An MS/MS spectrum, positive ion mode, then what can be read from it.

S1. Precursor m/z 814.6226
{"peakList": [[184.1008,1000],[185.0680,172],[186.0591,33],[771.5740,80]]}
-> Tentatively the lipid PC 38:3 (C46H86NO8P, [M+H]+). The selected precursor is its M+2 isotope peak. (p = 0.54). Elutes at 21.7 min.

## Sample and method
MS platform: LTQ Velos ETD
This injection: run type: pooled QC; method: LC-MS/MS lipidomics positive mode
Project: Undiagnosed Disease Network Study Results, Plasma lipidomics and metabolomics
